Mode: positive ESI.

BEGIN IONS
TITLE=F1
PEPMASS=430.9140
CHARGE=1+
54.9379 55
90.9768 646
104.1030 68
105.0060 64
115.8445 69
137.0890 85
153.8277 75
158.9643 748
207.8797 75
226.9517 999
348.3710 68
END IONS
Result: Likely inorganic or metal-containing ion. Confidence 0.80. Eluted at 2.4 min.

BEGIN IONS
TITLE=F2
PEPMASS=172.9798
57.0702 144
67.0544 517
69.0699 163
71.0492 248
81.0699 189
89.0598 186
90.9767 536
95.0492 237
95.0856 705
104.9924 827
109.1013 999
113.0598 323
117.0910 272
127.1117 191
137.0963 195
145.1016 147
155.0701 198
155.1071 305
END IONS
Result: No confident formula. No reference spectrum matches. Eluted at 2.5 min.

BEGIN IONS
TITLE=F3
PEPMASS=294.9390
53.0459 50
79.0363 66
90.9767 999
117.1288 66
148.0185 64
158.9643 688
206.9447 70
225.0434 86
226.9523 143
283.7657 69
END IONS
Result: Likely inorganic or metal-containing ion. Confidence 0.80. Eluted at 2.3 min.

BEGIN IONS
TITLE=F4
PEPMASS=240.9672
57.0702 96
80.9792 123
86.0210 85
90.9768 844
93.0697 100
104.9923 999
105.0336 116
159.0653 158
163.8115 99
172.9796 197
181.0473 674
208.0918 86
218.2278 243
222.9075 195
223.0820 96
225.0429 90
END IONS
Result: Reads as salt cluster ion (C4H5O6Na4+). Confidence 0.97. Eluted at 2.4 min.

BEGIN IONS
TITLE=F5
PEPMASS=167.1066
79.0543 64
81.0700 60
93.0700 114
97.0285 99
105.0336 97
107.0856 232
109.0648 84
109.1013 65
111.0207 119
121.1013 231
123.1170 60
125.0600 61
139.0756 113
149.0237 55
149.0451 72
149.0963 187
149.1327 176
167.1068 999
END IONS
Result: Likely formula C10H14O2 ([M+H]+, ion C10H15O2+). Confidence 0.75. Eluted at 2.2 min.
Peaks: 79.0543 = C6H7+ (loss of C4H8O2); 81.0700 = C6H9+ (loss of C4H6O2); 93.0700 = C7H9+ (loss of C3H6O2); 97.0285 = C5H5O2+ (loss of C5H10); 105.0336 = C7H5O+ (loss of C3H10O); 107.0856 = C8H11+ (loss of C2H4O2); 109.0648 = C7H9O+ (loss of C3H6O); 109.1013 = C8H13+ (loss of C2H2O2); 121.1013 = C9H13+ (loss of CH2O2); 123.1170 = C9H15+ (loss of CO2); 125.0600 = C7H9O2+ (loss of C3H6); 139.0756 = C8H11O2+ (loss of C2H4); 149.0963 = C10H13O+ (loss of H2O); 167.1068 = precursor

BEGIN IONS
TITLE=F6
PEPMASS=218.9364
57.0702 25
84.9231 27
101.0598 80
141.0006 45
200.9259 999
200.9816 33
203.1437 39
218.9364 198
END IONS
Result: Likely inorganic or metal-containing ion. Confidence 0.65. Eluted at 2.4 min.

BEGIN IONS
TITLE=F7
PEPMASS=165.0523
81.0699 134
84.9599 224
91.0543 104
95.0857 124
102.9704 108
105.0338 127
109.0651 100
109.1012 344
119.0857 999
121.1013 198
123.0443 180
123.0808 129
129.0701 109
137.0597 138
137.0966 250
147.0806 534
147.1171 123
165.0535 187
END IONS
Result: Ion formula probably C7H10NaO3+. Another ion of the same compound would help confirm this. Some main peaks are unassigned, so the spectrum may be mixed. Eluted at 2.4 min.

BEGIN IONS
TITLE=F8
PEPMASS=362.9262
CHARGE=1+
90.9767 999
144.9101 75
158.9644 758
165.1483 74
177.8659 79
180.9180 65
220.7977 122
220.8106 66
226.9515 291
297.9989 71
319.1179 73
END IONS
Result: Likely inorganic or metal-containing ion. Confidence 0.80. Eluted at 2.4 min.

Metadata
Instrument: Q Exactive HF
Sample metadata: method: positive mode LC-MS/MS, Q Exactive HF; run type: blank
Data set: DOM Interlab-LCMS 2021 - Lab24
Repository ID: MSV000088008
